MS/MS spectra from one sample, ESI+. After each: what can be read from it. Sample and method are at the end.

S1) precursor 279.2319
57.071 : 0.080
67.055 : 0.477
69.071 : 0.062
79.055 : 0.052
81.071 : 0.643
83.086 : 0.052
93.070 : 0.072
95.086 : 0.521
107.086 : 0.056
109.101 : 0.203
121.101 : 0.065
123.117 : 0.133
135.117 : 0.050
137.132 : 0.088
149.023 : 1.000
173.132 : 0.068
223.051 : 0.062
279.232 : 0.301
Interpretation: Main product ions: 95.086 C7H11+, 81.071 C6H9+, 67.055 C5H7+. Ion formula C18H31O2+; adduct and structure open. It comes off at 421 s.

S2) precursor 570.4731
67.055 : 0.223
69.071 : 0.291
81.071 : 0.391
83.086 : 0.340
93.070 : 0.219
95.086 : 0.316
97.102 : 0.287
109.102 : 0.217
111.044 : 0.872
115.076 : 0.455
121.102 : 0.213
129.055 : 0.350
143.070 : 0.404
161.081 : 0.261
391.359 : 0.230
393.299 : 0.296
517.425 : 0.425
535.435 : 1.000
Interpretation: Fragments with one fitting formula: 115.076 C6H11O2+, 111.044 C6H7O2+, 81.071 C6H9+. It comes off at 424 s.

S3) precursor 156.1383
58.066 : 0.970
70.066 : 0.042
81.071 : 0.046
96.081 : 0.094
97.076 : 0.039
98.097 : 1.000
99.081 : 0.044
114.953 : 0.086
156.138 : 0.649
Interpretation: Tentatively Triacetonamine, CC1(C)CC(=O)CC(C)(C)N1 (C9H17NO, [M+H]+). It comes off at 424 s.
Ranked candidates for C9H17NO [M+H]+: 66% Triacetonamine, CC1(C)CC(=O)CC(C)(C)N1; 34% none of these

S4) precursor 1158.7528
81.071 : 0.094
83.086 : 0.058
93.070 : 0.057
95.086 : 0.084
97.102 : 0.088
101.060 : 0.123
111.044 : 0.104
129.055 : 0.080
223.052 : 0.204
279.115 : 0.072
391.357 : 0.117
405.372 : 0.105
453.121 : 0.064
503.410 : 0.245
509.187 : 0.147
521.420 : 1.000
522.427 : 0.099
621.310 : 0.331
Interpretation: Fragments with one fitting formula: 111.044 C6H7O2+, 101.060 C5H9O2+, 81.071 C6H9+. It comes off at 420 s.

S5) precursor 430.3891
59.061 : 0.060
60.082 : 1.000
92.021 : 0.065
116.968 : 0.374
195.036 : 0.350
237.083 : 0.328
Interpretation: Best ion formula, uncertain: C25H52NO4+. Some main peaks are unassigned, so the spectrum may be mixed. It comes off at 428 s.

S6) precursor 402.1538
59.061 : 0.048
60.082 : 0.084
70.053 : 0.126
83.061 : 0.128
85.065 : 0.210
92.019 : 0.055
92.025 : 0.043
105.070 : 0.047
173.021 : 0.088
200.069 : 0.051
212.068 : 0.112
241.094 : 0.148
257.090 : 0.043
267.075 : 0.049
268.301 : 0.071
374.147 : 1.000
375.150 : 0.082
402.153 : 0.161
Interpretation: Fragments with one fitting formula: 85.065 C5H9O+, 83.061 C4H7N2+, 60.082 C3H10N+. It comes off at 429 s.

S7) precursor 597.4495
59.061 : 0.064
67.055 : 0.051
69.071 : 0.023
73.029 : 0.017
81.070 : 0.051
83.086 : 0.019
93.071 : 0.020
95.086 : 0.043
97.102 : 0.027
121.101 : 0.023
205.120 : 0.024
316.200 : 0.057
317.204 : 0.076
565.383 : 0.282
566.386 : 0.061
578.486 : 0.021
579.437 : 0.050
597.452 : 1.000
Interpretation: Best ion formula, uncertain: C36H62NaO5+. This ion alone may not settle the call. It comes off at 419 s.

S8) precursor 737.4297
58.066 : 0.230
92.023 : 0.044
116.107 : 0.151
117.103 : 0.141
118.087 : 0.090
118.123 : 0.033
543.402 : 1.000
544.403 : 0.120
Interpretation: Fragments with one fitting formula: 118.087 C5H12NO2+, 117.103 C5H13N2O+, 116.107 C6H14NO+. It comes off at 420 s.

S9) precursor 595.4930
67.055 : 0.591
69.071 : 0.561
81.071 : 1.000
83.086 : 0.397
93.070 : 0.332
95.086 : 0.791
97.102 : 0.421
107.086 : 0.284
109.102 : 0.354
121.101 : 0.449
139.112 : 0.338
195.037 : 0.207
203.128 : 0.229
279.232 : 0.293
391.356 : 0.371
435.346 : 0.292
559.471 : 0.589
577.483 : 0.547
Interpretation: Assigned ions: 95.086 C7H11+, 81.071 C6H9+, 67.055 C5H7+. Best ion formula, uncertain: C36H67O6+. It comes off at 431 s.

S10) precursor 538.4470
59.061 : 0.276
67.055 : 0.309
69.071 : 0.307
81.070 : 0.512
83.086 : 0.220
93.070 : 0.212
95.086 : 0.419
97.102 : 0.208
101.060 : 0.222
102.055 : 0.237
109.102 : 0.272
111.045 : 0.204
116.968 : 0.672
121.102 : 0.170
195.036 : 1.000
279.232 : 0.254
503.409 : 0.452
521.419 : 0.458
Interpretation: Best ion formula, uncertain: C32H60NO5+. This scan alone may not settle the call. It comes off at 424 s.

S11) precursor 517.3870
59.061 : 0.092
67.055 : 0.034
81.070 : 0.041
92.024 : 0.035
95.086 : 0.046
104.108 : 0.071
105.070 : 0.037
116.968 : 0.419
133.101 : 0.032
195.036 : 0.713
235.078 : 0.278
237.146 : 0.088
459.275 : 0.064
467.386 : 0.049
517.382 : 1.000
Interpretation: Fragments with one fitting formula: 104.108 C5H14NO+, 95.086 C7H11+, 81.070 C6H9+. It comes off at 418 s.

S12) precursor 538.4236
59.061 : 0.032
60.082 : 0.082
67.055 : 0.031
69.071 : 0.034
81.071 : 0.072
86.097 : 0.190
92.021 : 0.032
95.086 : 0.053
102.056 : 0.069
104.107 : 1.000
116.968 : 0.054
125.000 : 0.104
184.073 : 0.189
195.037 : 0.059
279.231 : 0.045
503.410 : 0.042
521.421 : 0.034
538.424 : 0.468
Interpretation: Fragment formulas: 104.107 C5H14NO+, 86.097 C5H12N+. Likely formula C28H60NO6P ([M+H]+, ion C28H61NO6P+). It comes off at 430 s.

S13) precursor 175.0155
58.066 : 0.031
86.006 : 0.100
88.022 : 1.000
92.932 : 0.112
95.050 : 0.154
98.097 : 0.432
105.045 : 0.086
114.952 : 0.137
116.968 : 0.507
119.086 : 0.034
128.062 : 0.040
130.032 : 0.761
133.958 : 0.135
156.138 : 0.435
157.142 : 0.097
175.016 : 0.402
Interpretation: Precursor loses HPO3 to 95.050. Best ion formula, uncertain: C6H8O4P+. This spectrum alone may not be enough to confirm it. Some main peaks are unassigned, so the spectrum may be mixed. It comes off at 419 s.

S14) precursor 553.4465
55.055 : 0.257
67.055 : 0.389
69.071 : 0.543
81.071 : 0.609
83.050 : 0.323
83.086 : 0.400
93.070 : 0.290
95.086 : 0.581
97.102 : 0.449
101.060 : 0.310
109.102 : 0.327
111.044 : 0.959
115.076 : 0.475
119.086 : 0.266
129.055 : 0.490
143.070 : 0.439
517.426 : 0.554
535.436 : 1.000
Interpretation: Precursor loses 2 H2O to 517.426. Fragments with one fitting formula: 111.044 C6H7O2+, 95.086 C7H11+, 81.071 C6H9+. It comes off at 424 s.

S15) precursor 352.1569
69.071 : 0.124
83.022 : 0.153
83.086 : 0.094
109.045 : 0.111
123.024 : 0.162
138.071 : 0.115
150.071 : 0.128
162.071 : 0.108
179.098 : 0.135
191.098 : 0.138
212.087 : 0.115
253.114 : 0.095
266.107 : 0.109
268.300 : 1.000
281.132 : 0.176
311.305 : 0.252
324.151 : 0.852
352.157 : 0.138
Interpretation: Fragments with one fitting formula: 83.086 C6H11+, 69.071 C5H9+. It comes off at 425 s.

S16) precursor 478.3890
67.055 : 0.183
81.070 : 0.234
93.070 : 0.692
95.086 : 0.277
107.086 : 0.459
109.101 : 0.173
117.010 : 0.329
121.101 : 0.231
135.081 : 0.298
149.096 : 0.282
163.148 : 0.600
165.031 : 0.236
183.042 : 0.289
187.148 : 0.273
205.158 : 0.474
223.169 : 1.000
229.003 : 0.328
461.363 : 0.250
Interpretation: Fragments: 223.169 C14H23O2+, 205.158 C14H21O+, 163.148 C12H19+, 135.081 C9H11O+, 107.086 C8H11+, 93.070 C7H9+. Best ion formula, uncertain: C29H52NO4+. It comes off at 423 s.

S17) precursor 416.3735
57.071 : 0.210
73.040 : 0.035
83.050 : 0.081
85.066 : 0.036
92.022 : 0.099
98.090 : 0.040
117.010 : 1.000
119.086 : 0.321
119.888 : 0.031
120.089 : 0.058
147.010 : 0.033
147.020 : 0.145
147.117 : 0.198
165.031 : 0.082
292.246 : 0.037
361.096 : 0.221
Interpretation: Best ion formula, uncertain: C24H50NO4+. This scan alone may not settle the call. Some main peaks are unassigned, so the spectrum may be mixed. It comes off at 428 s.

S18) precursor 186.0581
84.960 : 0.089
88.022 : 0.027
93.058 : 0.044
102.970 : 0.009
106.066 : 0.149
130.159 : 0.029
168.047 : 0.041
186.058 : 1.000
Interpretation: Precursor loses H2O to 168.047. Best ion formula, uncertain: C8H12NO2S+. It comes off at 422 s.

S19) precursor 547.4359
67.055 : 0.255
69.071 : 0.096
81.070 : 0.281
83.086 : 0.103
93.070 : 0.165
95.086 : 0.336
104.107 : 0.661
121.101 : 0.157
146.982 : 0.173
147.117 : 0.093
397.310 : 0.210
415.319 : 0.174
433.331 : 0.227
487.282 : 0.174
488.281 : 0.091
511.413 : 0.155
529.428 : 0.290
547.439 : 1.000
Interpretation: Precursor loses H2O to 529.428. Fragments with one fitting formula: 104.107 C5H14NO+, 95.086 C7H11+, 81.070 C6H9+. It comes off at 420 s.

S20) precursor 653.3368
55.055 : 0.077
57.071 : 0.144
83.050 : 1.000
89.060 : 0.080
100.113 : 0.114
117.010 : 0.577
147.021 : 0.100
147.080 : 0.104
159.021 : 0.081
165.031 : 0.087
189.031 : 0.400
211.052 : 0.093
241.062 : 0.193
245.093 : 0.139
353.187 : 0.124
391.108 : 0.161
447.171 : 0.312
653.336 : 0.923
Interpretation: Fragments with one fitting formula: 100.113 C6H14N+, 89.060 C4H9O2+, 83.050 C5H7O+. It comes off at 428 s.

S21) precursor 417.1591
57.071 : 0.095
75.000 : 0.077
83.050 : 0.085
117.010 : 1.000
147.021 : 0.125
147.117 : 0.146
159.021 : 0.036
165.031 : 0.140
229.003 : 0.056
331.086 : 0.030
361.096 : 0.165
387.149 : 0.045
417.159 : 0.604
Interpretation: Fragments: 147.117 C11H15+, 147.021 C5H8O3P+, 83.050 C5H7O+, 57.071 C4H9+. [M+H]+ of C19H30O6P2; a weak lead is CC(C)(C)c1ccc(OP2OCC3(COP(O)OC3)CO2)c(C(C)(C)C)c1 or something close to it. It comes off at 419 s.
Ranked candidates for C19H30O6P2 [M+H]+: 42% CC(C)(C)c1ccc(OP2OCC3(COP(O)OC3)CO2)c(C(C)(C)C)c1; 3% CCCCOP1OCC2(CO1)COP(Oc1ccc(C(C)(C)C)cc1)OC2 (in silico); 55% none of these

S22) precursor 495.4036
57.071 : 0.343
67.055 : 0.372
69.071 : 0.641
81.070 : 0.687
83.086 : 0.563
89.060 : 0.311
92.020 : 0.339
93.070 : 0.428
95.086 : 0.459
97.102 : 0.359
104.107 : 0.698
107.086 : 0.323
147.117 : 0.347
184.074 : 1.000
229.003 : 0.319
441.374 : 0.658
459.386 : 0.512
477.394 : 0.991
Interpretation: Precursor loses H2O to 477.394, 3 H2O to 441.374. Fragments with one fitting formula: 104.107 C5H14NO+, 81.070 C6H9+, 69.071 C5H9+. It comes off at 419 s.

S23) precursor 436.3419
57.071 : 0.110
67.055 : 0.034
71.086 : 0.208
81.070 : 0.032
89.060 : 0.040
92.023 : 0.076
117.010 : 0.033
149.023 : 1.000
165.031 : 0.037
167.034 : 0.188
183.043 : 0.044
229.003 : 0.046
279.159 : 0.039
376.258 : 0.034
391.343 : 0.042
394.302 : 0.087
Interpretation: Likely formula C26H42O4 ([M+NH4]+, ion C26H46NO4+). It comes off at 427 s.
Ranked candidates for C26H42O4 [M+NH4]+: 11% Dinonyl phthalate, CCCCCCCCCOC(=O)c1ccccc1C(=O)OCCCCCCCCC; 5% Octyl decyl phthalate, CCCCCCCCCCOC(=O)c1ccccc1C(=O)OCCCCCCCC; 4% 1-O-heptyl 2-O-undecyl benzene-1,2-dicarboxylate, CCCCCCCCCCCOC(=O)c1ccccc1C(=O)OCCCCCCC; 3% bis(2-ethylheptyl) benzene-1,2-dicarboxylate, CCCCCC(CC)COC(=O)c1ccccc1C(=O)OCC(CC)CCCCC; 77% none of these

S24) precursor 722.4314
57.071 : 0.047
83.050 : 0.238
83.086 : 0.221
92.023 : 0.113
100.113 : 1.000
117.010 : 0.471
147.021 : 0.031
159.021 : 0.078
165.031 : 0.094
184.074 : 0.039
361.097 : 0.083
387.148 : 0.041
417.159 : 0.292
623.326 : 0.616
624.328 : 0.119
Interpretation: Fragments with one fitting formula: 100.113 C6H14N+, 83.086 C6H11+, 83.050 C5H7O+. It comes off at 429 s.

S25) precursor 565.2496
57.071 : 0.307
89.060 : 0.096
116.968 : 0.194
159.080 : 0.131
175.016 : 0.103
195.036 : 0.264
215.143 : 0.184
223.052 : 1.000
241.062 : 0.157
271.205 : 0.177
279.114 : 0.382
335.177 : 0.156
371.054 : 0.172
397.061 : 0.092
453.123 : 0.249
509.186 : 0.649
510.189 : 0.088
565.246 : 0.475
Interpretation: Best ion formula, uncertain: C29H43O7P2+. It comes off at 418 s.

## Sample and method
Sample origin: Homo sapiens
Instrument: Q-Exactive MS
Study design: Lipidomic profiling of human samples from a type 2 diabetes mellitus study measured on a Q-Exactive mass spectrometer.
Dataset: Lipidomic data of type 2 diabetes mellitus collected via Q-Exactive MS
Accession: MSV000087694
